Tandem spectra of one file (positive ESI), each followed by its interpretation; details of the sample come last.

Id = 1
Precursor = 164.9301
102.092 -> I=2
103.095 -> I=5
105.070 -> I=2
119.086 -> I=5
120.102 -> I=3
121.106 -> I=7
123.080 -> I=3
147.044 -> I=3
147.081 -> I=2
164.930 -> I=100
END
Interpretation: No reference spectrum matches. Formula: undetermined. Observed at 1.2 min.

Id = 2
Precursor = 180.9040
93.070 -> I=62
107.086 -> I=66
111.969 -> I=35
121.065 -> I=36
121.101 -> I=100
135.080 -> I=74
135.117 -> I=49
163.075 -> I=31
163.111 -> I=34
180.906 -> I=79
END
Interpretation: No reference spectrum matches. Formula: undetermined. Observed at 1.2 min.

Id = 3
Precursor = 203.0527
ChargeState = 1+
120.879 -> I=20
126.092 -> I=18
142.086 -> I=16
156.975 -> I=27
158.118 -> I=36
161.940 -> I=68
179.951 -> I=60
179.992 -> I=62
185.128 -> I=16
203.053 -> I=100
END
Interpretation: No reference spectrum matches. Formula: undetermined. Observed at 1.3 min.

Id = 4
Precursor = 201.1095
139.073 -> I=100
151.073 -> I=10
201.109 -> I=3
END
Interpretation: Likely formula C6H12N6O2 ([M+H]+, ion C6H13N6O2+). (p = 0.79). Observed at 1.4 min.
Candidates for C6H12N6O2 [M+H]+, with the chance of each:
COCNc1nc(N)nc(NCO)n1 (12%)
not listed (88%)

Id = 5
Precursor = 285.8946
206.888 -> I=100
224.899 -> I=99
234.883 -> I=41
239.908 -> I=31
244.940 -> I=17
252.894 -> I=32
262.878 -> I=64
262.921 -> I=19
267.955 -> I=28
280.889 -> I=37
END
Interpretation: Likely inorganic or metal-containing ion. (p = 0.80). Observed at 1.1 min.

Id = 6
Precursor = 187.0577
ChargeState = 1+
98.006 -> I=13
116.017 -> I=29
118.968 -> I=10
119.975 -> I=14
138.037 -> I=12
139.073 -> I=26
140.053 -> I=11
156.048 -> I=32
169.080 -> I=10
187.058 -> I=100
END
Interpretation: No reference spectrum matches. Formula: undetermined. Observed at 1.5 min.

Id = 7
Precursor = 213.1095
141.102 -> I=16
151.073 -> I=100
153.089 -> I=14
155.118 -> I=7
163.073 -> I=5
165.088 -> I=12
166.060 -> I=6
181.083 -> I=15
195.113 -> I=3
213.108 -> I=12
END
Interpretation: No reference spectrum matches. Formula candidates: C7H13N6O2+, score 0.78; C9H18NaO4+, score 0.09. Top candidate: [M+H]+ of C7H12N6O2. Assuming C7H13N6O2+: main product ions: 181.083 C6H9N6O+, 165.088 C6H9N6+, 163.073 C6H7N6+. Precursor loses CH4O to 181.083, C2H4O2 to 153.089. Observed at 1.4 min.

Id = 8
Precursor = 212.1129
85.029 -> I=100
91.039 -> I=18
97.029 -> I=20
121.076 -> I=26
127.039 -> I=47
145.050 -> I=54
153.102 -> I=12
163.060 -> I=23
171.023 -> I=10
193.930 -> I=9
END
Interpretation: Likely Methyl beta-galactoside, COC1OC(CO)C(O)C(O)C1O or a close isomer (C7H14O6, [M+NH4]+). (p = 0.77). Observed at 1.5 min.
Candidates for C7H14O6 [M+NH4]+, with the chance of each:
Methyl beta-galactoside, COC1OC(CO)C(O)C(O)C1O (13%)
not listed (87%)
Fragment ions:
m/z 163.060 C6H11O5+ loss of CH7NO
m/z 145.050 C6H9O4+ loss of CH9NO2
m/z 127.039 C6H7O3+ loss of CH11NO3
m/z 97.029 C5H5O2+
m/z 91.039 C3H7O3+
m/z 85.029 C4H5O2+

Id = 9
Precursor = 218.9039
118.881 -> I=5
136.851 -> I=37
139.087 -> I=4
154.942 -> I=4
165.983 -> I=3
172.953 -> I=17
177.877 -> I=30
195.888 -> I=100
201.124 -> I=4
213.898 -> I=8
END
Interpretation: Likely inorganic or metal-containing ion. (p = 0.80). Observed at 1.2 min.

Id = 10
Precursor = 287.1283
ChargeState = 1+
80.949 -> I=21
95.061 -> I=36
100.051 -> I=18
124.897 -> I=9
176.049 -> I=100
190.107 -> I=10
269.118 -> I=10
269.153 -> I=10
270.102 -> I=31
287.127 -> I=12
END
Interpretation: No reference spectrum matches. Formula candidates: C10H19N6O2S+, score 0.15. Precursor loses NH3 to 270.102. Fragments with one fitting formula: 100.051 C3H6N3O+, 95.061 C5H7N2+. Observed at 1.2 min.

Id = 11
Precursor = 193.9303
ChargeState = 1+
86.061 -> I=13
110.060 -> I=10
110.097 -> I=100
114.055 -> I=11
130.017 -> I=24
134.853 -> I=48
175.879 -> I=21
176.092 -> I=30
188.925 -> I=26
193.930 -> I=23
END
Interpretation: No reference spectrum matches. Formula: undetermined. Observed at 1.1 min.

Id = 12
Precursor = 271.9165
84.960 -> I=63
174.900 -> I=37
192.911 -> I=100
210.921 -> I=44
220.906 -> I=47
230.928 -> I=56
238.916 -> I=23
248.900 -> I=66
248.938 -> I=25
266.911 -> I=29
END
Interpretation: Likely inorganic or metal-containing ion. (p = 0.80). Observed at 1.1 min.

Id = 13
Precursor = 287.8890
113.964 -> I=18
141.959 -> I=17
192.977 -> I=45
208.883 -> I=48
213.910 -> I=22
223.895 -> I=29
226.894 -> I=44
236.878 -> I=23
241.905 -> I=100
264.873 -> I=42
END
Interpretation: Likely inorganic or metal-containing ion. (p = 0.80). Observed at 1.1 min.

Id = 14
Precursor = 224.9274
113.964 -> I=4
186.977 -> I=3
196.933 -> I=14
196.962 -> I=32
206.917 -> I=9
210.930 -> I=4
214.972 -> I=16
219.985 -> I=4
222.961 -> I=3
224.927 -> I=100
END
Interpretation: Likely inorganic or metal-containing ion. (p = 0.80). Observed at 1.1 min.

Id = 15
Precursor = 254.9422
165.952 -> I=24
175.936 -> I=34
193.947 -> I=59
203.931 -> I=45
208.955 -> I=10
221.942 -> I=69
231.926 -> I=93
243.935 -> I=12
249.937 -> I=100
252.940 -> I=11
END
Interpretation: Likely inorganic or metal-containing ion. (p = 0.80). Observed at 1.1 min.

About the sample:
Source given for the study: environmental samples
Instrument: Q Exactive
Preparation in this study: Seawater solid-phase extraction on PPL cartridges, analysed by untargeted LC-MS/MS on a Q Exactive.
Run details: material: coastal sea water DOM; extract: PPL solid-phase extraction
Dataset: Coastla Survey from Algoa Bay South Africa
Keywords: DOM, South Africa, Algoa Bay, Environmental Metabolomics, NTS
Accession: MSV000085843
